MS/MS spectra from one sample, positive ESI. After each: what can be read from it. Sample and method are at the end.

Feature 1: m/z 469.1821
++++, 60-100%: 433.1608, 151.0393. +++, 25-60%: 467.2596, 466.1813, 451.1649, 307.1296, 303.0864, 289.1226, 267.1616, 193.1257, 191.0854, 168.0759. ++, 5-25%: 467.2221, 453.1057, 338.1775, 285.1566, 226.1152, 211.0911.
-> Best ion formula, uncertain: C24H30NaO8+. Retention time: 172 s.

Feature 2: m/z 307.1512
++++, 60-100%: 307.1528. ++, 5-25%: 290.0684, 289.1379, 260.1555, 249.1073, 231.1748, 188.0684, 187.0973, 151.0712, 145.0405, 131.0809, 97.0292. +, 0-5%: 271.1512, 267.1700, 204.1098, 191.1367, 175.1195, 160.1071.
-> Best ion formula, uncertain: C17H23O5+. This scan alone may not settle the call. Retention time: 173 s.

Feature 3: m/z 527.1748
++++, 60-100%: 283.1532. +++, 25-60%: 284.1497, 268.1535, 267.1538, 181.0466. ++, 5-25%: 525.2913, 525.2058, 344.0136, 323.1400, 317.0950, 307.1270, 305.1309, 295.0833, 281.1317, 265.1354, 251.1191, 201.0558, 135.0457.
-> Ion formula C24H31O13+; adduct and structure open. This scan alone may not settle the call. Much of the strong signal is not assigned to this ion. Retention time: 167 s.

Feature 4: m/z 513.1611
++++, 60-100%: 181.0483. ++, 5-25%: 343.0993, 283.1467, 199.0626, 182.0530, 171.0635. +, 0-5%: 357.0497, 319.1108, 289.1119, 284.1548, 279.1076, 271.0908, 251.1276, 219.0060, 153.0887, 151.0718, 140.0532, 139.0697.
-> Ion C23H29O13+, likely [M+H]+ of C23H28O13; structure open. Class: Tannins. Retention time: 171 s.
Peak assignments: 343.0993 = C15H19O9+; 289.1119 = C9H21O10+; 251.1276 = C14H19O4+; 181.0483 = C9H9O4+
Possible structures for C23H28O13 [M+H]+ (probability): COc1cc(C(=O)OCC2OC(Oc3cc(O)c(OC)c(OC)c3)C(O)C(O)C2O)cc(OC)c1O, p=0.19; COc1cc(C(=O)OCC2OC(Oc3c(OC)cc(O)cc3OC)C(O)C(O)C2O)cc(OC)c1O, p=0.15; COc1cc(O)cc(OC)c1OC1OC(COC(=O)c2c(OC)cc(O)cc2OC)C(O)C(O)C1O, p=0.07; none of these, p=0.59

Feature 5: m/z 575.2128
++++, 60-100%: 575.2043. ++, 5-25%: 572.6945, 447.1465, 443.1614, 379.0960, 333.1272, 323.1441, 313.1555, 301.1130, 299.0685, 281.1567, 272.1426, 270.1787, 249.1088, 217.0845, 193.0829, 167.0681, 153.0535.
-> Best ion formula, uncertain: C27H36NaO12+. This scan alone may not settle the call. Retention time: 169 s.
Peak assignments: 575.2043 = precursor; 313.1555 = C21H22NaO+; 301.1130 = C10H21O10+; 281.1567 = C12H25O7+; 249.1088 = C12H18NaO4+; 193.0829 = C9H14NaO3+; 167.0681 = C7H12NaO3+; 153.0535 = C8H9O3+
Possible structures for C27H36O12 [M+Na]+ (probability): Lyoniside, COc1cc(C2c3c(cc(OC)c(O)c3OC)CC(CO)C2COC2OCC(O)C(O)C2O)cc(OC)c1O, p=0.23; none of these, p=0.77

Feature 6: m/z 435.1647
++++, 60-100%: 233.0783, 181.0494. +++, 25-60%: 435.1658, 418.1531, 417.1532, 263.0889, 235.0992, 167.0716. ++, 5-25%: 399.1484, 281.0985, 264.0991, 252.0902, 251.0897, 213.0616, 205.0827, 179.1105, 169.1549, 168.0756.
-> Best ion formula, uncertain: C22H27O9+. Retention time: 170 s.

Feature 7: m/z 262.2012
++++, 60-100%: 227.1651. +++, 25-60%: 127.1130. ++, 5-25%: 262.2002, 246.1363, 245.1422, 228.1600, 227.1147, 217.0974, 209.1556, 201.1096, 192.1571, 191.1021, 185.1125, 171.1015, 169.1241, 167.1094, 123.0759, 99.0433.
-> Best ion formula, uncertain: C13H28NO4+. Retention time: 174 s.
Peak assignments: 262.2002 = precursor; 228.1600 = C12H22NO3+ loss of CH6O; 227.1651 = C13H23O3+ loss of H2O + NH3; 99.0433 = C5H7O2+

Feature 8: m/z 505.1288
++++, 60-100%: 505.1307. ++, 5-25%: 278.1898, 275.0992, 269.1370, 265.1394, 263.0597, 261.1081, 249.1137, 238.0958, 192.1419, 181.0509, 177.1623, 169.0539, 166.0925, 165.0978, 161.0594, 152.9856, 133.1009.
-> Best ion formula, uncertain: C22H26NaO12+. This scan alone may not settle the call. Retention time: 170 s.

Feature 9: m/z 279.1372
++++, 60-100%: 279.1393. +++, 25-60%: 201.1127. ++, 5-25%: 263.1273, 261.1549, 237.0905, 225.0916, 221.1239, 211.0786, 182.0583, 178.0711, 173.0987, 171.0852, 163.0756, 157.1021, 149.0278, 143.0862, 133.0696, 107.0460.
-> Best ion formula, uncertain: C19H19O2+. Much of the strong signal is not assigned to this ion. Retention time: 176 s.

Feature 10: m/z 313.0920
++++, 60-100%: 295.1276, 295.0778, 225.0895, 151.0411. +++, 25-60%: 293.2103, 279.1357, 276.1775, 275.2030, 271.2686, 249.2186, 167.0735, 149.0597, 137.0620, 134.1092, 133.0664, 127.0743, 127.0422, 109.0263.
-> Mass differences fit C6H10O5 to 151.0411, C6H8O6 to 137.0620. No formula scored well. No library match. Retention time: 173 s.

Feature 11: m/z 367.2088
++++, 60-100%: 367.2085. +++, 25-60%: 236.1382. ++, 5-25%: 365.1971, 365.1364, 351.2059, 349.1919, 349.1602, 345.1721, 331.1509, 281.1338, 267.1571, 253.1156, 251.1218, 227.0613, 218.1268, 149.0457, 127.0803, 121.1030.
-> Best ion formula, uncertain: C18H32NaO6+. This scan alone may not settle the call. Retention time: 170 s.

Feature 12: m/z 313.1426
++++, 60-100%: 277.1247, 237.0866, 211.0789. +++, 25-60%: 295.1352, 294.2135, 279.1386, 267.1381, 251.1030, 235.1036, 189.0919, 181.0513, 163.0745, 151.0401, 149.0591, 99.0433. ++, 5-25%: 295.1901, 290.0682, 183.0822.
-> Ion C19H21O4+, likely [M+H]+ of C19H20O4; structure open. Much of the strong signal is not assigned to this ion. Retention time: 174 s.

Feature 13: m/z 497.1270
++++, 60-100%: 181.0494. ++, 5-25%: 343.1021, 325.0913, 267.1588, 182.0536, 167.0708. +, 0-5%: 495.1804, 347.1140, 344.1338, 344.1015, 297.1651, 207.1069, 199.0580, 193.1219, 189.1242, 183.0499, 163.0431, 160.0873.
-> Ion C22H25O13+, likely [M+H]+ of C22H24O13; structure open. Class: Tannins. Retention time: 174 s.
Peak assignments: 343.1021 = C15H19O9+; 325.0913 = C15H17O8+; 181.0494 = C9H9O4+; 167.0708 = C9H11O3+
Possible structures for C22H24O13 [M+H]+ (probability): COc1cc(C(=O)OCC2OC(Oc3ccc(O)c(C(=O)O)c3)C(O)C(O)C2O)cc(OC)c1O, p=0.24; none of these, p=0.76

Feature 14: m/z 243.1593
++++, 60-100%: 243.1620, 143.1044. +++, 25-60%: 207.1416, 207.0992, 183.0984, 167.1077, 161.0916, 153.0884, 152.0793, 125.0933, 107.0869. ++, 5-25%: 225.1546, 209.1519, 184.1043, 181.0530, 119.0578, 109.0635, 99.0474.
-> Fragments with one fitting formula: 167.1077 C10H15O2+. No formula scored well. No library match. Retention time: 169 s.

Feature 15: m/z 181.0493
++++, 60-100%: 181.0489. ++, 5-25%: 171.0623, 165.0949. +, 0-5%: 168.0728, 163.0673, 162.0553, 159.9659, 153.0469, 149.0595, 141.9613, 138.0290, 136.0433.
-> Best ion formula, uncertain: C9H9O4+. This scan alone may not settle the call. Retention time: 168 s.

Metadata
Mass spectrometer: maXis
Study design: Skin swabs from the faces of 6 volunteers were profiled by MS/MS before and during daily use of a facial cleanser. Samples came from several face locations at a washout baseline and at several times after first use and after 2 weeks of use. The design tests how the cleanser changes the skin chemistry over time.
Run type: blank
Title: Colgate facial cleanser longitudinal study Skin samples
